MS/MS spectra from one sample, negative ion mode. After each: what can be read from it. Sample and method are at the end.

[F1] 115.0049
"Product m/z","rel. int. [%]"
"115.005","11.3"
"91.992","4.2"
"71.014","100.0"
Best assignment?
Neutral losses: CO2 to 71.014. Small ions: 71.014 C3H3O2-. Formula: undetermined. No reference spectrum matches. tR 108 s. Collision energy 53.

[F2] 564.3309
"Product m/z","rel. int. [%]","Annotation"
"564.333","55.3","C27H51NO9P- (precursor)"
"538.531","5.7",""
"504.310","45.5","C25H47NO7P- (loss of C2H4O2)"
"279.233","87.1","C18H31O2-"
"78.959","100.0","O3P-"
Annotation?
Ion C27H51NO9P-, likely [M+HCOO]- of C26H50NO7P; structure open. Likely class: Glycerophospholipids. (p = 0.98). tR 538 s. Collision energy 53.

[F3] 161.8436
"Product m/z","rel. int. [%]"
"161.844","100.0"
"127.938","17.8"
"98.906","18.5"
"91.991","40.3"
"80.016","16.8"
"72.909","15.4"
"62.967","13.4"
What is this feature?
Likely inorganic or metal-containing ion. (p = 0.65). tR 561 s. Collision energy 53.

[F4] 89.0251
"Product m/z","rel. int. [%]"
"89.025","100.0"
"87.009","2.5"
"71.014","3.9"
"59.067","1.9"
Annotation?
Ion C3H5O3-, likely [M-H]- of C3H6O3; structure open. tR 653 s. Collision energy 53.

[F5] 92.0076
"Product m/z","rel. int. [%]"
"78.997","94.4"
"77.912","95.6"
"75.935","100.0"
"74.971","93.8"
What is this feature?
Likely inorganic or metal-containing ion. (p = 0.65). tR 819 s. Collision energy 53.

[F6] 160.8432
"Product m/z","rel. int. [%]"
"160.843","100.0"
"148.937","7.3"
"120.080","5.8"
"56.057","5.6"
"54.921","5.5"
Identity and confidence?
Likely inorganic or metal-containing ion. A better scan would help confirm this. (p = 0.78). tR 945 s. Collision energy 53.

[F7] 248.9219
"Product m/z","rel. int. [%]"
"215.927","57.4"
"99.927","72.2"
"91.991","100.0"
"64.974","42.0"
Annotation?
Likely inorganic or metal-containing ion. (p = 0.65). tR 962 s. Collision energy 53.

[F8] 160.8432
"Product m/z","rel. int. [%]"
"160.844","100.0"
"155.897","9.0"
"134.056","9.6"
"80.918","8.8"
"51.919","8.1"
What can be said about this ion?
Likely inorganic or metal-containing ion. (p = 0.65). tR 1003 s. Collision energy 53.

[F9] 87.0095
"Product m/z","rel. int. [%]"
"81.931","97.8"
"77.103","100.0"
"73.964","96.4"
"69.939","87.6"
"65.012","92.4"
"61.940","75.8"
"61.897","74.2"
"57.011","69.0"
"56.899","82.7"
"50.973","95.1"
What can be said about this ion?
Likely inorganic or metal-containing ion. (p = 0.65). tR 1071 s. Collision energy 53.

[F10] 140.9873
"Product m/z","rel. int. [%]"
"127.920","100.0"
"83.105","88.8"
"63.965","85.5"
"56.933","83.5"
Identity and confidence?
Likely inorganic or metal-containing ion. (p = 0.65). tR 1174 s. Collision energy 53.

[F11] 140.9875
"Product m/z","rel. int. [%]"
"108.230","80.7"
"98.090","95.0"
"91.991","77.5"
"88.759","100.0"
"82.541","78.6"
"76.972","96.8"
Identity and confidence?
Tentative composition C2H7O3P2-. Much of the strong signal is not assigned to this ion. tR 1251 s. Collision energy 53.

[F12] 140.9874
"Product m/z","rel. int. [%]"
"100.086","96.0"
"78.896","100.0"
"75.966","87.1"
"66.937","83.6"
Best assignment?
Likely inorganic or metal-containing ion. (p = 0.65). tR 1337 s. Collision energy 53.

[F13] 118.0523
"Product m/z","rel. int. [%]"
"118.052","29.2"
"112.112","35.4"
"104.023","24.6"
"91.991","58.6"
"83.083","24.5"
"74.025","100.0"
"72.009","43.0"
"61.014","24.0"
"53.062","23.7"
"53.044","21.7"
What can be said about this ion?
Small ions: 74.025 C2H4NO2-, 72.009 C2H2NO2-. Often a marker: 74.025 (glycinate); isomers are possible. Formula: undetermined. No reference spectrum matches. tR 1347 s. Collision energy 53.

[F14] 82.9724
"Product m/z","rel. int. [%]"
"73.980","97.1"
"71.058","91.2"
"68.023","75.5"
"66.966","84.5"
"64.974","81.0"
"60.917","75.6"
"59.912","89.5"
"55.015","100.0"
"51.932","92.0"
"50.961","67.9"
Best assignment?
Likely inorganic or metal-containing ion. (p = 0.65). tR 1411 s. Collision energy 53.

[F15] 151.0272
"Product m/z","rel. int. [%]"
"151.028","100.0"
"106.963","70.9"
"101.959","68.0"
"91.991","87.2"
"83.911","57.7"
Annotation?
Likely inorganic or metal-containing ion. (p = 0.65). tR 1511 s. Collision energy 53.

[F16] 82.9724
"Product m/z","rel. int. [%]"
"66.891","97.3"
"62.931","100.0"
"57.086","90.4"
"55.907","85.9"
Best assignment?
Likely inorganic or metal-containing ion. (p = 0.65). tR 1645 s. Collision energy 53.

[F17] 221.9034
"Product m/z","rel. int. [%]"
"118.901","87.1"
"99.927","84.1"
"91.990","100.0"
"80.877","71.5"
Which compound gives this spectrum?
Likely inorganic or metal-containing ion. (p = 0.65). tR 1713 s. Collision energy 53.

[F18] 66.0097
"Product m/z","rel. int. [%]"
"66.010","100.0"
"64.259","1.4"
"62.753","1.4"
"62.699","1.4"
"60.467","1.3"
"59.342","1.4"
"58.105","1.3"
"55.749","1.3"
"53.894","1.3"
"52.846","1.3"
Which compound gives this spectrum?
Likely inorganic or metal-containing ion. (p = 0.65). tR 1815 s. Collision energy 53.

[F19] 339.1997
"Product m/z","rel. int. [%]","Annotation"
"286.723","35.5",""
"259.742","41.6",""
"259.315","41.8",""
"183.013","96.9","C8H7O3S-"
"119.052","76.7",""
"91.990","100.0",""
"79.958","39.7",""
Annotation?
Tentative composition C19H31O3S-. (p = 0.64). tR 1828 s. Collision energy 53.

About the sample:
Mass spectrometer: Thermo Q Exactive Orbitrap
This injection: run type: pooled QC; treatment group: Quality Control; sample source: Quality Control; material: Duodenum; chromatography: HILIC; Merck SeQuant ZIC-HILIC (150 x 2.1 mm, 5 µm)
Title: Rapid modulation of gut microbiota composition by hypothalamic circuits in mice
